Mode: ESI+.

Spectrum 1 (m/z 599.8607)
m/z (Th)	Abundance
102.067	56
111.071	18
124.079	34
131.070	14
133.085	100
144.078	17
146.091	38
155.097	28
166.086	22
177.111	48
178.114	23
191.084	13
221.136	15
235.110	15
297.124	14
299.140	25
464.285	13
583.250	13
By mass alone: 146.091 C5H12N3O2+, 131.070 C6H11O3+. Retention time: 6.1 min.

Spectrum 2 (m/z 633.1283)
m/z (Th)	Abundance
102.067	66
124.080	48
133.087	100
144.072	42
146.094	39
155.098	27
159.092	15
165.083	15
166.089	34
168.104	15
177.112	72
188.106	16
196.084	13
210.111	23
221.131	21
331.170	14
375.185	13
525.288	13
By mass alone: 133.087 C6H13O3+. Retention time: 6.1 min.

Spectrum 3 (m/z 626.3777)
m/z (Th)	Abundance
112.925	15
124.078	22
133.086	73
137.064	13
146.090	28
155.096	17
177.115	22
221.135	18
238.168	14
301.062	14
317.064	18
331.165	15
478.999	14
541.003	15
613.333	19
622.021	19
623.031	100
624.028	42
By mass alone: 133.086 C6H13O3+. Retention time: 6.2 min.

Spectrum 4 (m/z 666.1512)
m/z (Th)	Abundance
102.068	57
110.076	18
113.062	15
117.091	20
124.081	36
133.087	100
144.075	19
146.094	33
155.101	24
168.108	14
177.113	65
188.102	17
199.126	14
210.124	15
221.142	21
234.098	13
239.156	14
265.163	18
By mass alone: 133.087 C6H13O3+, 117.091 C6H13O2+. Retention time: 6.2 min.

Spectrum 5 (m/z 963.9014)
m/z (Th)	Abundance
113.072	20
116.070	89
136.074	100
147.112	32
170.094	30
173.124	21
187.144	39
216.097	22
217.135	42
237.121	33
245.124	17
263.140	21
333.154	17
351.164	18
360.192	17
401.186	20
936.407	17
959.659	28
By mass alone: 147.112 C6H15N2O2+, 116.070 C5H10NO2+, 113.072 C5H9N2O+. Retention time: 6.3 min.

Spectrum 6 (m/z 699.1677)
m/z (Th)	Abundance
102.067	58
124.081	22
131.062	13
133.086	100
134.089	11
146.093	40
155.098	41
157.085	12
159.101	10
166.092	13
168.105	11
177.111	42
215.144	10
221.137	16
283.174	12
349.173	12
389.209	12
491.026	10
Best ion formula, uncertain: C34H31N6O7S2+. (p = 0.56). Retention time: 6.3 min.
Peak assignments: m/z 157.085 C8H13O3+ | m/z 159.101 C8H15O3+
Chance of each structure for C34H30N6O7S2 [M+H]+: CCC(C1=C(O)CC(CC)(c2cccc(NS(=O)(=O)c3ccc(C#N)cn3)c2)OC1=O)c1cccc(NS(=O)(=O)c2ccc(C#N)cn2)c1 34% | CCC(c1cccc(NS(=O)(=O)c2ccc(C#N)cn2)c1)C1C(=O)CC(CC)(c2cccc(NS(=O)(=O)c3ccc(C#N)cn3)c2)OC1=O 5% | not listed 61%

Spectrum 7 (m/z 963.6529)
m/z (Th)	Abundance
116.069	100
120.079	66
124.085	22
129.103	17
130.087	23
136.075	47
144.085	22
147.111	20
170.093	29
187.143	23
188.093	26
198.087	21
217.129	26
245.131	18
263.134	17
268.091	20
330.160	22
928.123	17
By mass alone: 147.111 C6H15N2O2+, 129.103 C6H13N2O+. Retention time: 6.3 min.

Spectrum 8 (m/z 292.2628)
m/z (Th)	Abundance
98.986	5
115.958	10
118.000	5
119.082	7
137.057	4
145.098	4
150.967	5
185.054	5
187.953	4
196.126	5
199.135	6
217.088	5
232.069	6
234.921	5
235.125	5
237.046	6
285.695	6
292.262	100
Best ion formula, uncertain: C19H34NO+. Retention time: 6.3 min.

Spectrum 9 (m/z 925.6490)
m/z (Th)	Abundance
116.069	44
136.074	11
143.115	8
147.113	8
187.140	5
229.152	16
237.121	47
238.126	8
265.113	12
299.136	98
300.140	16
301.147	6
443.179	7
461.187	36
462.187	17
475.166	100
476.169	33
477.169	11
Best ion formula, uncertain: C52H90N2NaO10+. Another ion of the same compound would help confirm this. (p = 0.58). Retention time: 6.5 min.
Peak assignments: m/z 136.074 C6H11NNaO+ | m/z 229.152 C9H22N2NaO3+ | m/z 237.121 C10H18N2NaO3+ | m/z 301.147 C11H25O9+

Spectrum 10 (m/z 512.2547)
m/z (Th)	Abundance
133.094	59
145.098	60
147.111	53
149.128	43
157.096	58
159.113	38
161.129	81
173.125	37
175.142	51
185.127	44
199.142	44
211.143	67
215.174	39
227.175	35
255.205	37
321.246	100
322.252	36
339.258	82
By mass alone: 149.128 C6H17N2O2+, 147.111 C6H15N2O2+. Retention time: 6.7 min.

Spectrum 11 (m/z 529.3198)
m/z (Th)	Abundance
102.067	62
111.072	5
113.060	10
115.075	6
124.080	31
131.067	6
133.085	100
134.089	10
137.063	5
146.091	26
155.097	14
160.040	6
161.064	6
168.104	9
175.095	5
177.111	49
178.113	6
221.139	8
By mass alone: 146.091 C5H12N3O2+, 115.075 C6H11O2+, 113.060 C6H9O2+. Retention time: 7.0 min.

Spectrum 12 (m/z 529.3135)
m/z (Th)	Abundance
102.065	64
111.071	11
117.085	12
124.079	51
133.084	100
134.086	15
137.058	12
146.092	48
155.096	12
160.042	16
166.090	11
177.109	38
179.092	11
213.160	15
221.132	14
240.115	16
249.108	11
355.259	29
By mass alone: 146.092 C5H12N3O2+, 102.065 C3H8N3O+. Retention time: 7.1 min.

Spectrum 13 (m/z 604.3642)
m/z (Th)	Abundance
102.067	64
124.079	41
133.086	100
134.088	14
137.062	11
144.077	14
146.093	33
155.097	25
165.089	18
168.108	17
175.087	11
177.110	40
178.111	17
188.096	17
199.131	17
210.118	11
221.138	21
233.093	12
By mass alone: 133.086 C6H13O3+. Retention time: 7.2 min.

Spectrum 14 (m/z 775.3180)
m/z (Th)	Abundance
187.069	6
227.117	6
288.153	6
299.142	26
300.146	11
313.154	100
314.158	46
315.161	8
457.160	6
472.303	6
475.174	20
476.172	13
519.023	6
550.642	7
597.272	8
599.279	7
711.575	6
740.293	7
Best ion formula, uncertain: C40H47N4O12+. Likely class: Tetrapyrroles and derivatives. (p = 0.58). Retention time: 7.7 min.
Peak assignments: m/z 227.117 C14H15N2O+ | m/z 288.153 C12H22N3O5+ | m/z 313.154 C18H21N2O3+

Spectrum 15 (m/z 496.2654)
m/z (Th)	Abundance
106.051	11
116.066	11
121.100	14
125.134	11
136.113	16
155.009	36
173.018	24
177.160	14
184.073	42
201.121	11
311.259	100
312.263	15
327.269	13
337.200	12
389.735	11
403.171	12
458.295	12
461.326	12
Tentatively the lipid LPS 16:1 (C22H42NO9P, [M+H]+). Retention time: 8.4 min.

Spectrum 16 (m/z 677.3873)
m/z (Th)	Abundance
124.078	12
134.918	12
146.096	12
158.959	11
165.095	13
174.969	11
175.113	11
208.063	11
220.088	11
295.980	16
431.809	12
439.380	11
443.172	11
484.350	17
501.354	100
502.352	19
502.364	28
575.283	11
Best ion formula, uncertain: C35H58NaO11+. Retention time: 8.6 min.

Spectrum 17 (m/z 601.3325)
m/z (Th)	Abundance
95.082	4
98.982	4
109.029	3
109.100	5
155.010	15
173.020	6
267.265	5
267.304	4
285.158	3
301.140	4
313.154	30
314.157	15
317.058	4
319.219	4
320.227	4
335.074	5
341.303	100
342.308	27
Probably LPI 18:0, C27H53O12P, as [M+H]+. (p = 0.74). Retention time: 9.9 min.
Peak assignments: m/z 109.100 C8H13+ | m/z 155.010 C3H8O5P+ | m/z 173.020 C3H10O6P+ | m/z 301.140 C11H26O7P+ | m/z 313.154 C16H26O4P+ | m/z 335.074 C9H20O11P+ | m/z 341.303 C21H41O3+

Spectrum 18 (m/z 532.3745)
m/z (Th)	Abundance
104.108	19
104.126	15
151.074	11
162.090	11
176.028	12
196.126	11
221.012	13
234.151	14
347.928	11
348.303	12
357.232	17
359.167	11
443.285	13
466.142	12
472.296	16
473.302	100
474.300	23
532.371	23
Best ion formula, uncertain: C26H56NNaO6P+. Another ion of the same compound would help confirm this. Retention time: 10.4 min.

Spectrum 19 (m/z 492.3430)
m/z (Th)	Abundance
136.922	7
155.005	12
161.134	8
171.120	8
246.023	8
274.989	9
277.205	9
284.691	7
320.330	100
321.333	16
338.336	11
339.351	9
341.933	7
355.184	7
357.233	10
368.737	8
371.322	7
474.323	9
Tentatively the lipid LPE O-20:2 (C25H50NO6P, [M+H]+). (p = 0.59). Retention time: 10.5 min.
Peak assignments: m/z 320.330 C22H42N+

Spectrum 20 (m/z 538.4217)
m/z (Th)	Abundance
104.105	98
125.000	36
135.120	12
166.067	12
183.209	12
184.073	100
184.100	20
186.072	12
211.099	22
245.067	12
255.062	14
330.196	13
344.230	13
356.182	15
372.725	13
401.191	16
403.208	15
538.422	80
C28H61NO6P+; most likely C28H60NO6P as [M+H]+. No structure assigned. Retention time: 11.5 min.

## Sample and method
Organisms in the study include: Homo sapiens, Rattus norvegicus
Instrument: maXis
Preparation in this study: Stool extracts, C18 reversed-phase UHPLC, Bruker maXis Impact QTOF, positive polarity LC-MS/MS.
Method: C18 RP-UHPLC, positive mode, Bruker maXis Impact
Material: stool
Data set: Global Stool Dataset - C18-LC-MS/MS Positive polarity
Keywords: Stool
